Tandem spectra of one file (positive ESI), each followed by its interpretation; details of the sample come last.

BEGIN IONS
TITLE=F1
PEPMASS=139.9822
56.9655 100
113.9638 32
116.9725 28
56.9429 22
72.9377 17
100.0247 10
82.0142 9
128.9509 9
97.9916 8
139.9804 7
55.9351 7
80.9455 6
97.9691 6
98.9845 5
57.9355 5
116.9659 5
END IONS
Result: Likely inorganic or metal-containing ion. Estimated probability 0.80. Eluted at 7.6 min.

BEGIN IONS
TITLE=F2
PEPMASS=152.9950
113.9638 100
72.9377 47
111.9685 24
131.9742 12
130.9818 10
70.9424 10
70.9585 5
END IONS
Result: Likely inorganic or metal-containing ion. Estimated probability 0.80. Eluted at 7.5 min.

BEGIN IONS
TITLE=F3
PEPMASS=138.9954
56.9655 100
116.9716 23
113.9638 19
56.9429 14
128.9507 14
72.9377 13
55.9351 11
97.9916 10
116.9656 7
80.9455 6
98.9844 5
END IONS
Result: Likely inorganic or metal-containing ion. Estimated probability 0.80. Eluted at 7.7 min.

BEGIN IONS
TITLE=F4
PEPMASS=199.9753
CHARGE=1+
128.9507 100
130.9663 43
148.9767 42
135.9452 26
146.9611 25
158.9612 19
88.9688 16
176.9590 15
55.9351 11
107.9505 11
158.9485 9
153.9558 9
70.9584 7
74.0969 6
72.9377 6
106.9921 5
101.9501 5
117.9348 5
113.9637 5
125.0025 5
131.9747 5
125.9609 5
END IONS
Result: Likely inorganic or metal-containing ion. Estimated probability 0.80. Eluted at 7.8 min.

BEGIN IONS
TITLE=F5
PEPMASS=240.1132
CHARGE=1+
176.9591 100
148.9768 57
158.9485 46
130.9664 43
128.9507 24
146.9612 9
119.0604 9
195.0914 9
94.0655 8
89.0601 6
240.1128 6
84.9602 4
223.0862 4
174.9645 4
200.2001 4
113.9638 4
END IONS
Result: Ion formula probably C14H14N3O+. The call may need more than this one scan. Much of the strong signal is not assigned to this ion. Eluted at 7.6 min.

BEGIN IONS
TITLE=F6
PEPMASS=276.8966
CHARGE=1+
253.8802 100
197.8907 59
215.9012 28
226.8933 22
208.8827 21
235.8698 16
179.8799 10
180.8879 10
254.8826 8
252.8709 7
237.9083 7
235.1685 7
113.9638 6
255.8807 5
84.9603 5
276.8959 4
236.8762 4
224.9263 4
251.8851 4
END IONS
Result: Likely inorganic or metal-containing ion. Estimated probability 0.80. Eluted at 7.8 min.

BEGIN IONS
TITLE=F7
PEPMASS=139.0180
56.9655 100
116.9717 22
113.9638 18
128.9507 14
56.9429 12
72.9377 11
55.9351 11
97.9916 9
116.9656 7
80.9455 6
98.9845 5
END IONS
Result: Likely inorganic or metal-containing ion. Estimated probability 0.80. Eluted at 7.7 min.

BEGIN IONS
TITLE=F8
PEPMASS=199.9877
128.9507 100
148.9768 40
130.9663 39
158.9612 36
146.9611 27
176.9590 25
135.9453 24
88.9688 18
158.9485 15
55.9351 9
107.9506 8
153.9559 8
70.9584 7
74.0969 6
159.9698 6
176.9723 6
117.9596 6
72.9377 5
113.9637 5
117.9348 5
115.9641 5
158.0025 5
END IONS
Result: Likely inorganic or metal-containing ion. Estimated probability 0.80. Eluted at 7.6 min.

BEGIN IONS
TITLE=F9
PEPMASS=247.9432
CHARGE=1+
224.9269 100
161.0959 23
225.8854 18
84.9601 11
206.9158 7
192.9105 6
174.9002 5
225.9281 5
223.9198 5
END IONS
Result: Likely inorganic or metal-containing ion. Estimated probability 0.80. Eluted at 7.7 min.

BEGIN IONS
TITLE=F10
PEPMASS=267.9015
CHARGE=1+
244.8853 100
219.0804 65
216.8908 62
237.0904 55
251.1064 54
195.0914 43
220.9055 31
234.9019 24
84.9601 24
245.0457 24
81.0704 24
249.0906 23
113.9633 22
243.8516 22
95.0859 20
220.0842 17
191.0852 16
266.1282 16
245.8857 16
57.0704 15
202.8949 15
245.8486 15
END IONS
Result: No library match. Formula: undetermined. Eluted at 7.6 min.

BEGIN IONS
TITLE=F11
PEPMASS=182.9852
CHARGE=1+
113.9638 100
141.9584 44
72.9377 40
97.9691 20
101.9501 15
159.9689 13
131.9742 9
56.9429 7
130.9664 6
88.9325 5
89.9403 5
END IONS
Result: Likely inorganic or metal-containing ion. Estimated probability 0.80. Eluted at 7.5 min.

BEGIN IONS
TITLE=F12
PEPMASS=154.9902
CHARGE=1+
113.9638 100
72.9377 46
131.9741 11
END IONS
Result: Likely inorganic or metal-containing ion. Estimated probability 0.80. Eluted at 7.6 min.

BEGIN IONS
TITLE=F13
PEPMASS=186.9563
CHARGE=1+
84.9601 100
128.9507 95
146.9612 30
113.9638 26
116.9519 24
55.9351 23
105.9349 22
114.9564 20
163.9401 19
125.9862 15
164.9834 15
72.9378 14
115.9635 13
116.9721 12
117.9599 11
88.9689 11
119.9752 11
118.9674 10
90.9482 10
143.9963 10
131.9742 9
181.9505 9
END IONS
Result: Likely inorganic or metal-containing ion. Estimated probability 0.65. Eluted at 7.7 min.

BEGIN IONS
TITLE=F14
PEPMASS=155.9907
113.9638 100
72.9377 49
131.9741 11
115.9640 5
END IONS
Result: Likely inorganic or metal-containing ion. Estimated probability 0.80. Eluted at 7.8 min.

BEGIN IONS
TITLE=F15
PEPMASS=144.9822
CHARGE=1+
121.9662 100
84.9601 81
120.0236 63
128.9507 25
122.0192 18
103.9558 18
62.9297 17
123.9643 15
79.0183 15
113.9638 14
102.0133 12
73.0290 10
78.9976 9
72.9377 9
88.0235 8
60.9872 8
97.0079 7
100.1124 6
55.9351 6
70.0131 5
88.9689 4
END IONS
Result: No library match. Formula: undetermined. Neutral losses: C2H4O2 to 84.9601. Eluted at 7.7 min.

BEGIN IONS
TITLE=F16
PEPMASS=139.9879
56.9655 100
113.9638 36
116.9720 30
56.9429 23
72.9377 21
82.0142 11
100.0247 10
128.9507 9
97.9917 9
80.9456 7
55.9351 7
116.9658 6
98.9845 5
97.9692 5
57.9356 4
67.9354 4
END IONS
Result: Likely inorganic or metal-containing ion. Estimated probability 0.80. Eluted at 7.6 min.

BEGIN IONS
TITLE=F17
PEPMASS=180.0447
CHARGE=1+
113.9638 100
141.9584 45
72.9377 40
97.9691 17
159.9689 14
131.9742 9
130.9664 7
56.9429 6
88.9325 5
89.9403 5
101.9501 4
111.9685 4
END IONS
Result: Likely inorganic or metal-containing ion. Estimated probability 0.80. Eluted at 7.6 min.

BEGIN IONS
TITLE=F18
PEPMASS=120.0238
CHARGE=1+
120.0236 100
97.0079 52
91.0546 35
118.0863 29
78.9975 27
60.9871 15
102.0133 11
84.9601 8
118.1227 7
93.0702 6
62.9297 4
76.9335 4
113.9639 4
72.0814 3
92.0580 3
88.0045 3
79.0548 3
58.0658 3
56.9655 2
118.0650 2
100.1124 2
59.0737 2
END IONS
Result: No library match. Formula: undetermined. Neutral losses: H2O to 102.0133. Eluted at 7.7 min.

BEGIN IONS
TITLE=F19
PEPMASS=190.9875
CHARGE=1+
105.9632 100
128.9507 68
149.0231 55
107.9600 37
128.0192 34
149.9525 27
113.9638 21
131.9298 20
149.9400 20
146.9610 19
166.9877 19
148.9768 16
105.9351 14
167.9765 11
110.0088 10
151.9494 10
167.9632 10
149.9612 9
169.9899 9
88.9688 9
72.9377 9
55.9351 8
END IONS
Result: Likely inorganic or metal-containing ion. Estimated probability 0.80. Eluted at 7.8 min.

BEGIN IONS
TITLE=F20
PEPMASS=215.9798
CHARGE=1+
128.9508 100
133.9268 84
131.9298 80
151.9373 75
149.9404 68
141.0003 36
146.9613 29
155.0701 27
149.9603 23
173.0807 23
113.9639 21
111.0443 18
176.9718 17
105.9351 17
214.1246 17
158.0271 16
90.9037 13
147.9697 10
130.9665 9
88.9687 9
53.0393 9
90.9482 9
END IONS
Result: Likely inorganic or metal-containing ion. Estimated probability 0.80. Eluted at 7.7 min.

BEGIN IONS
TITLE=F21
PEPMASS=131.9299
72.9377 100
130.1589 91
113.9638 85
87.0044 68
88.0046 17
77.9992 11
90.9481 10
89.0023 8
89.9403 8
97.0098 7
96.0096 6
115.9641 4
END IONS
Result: Likely inorganic or metal-containing ion. Estimated probability 0.80. Eluted at 7.6 min.

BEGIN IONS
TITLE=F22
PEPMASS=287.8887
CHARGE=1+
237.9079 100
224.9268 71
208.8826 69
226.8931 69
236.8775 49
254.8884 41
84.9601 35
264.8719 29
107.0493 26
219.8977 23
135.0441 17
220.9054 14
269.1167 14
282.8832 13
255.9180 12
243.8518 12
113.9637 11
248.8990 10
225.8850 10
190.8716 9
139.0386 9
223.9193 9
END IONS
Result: Likely inorganic or metal-containing ion. Estimated probability 0.80. Eluted at 7.7 min.

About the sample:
Organism: Nelumbo nucifera
Acquired on: Q Exactive
Study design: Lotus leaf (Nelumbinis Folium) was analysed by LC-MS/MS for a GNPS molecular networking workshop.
Material: leaf
Method: Q Exactive
Dataset: Workshop molecular network
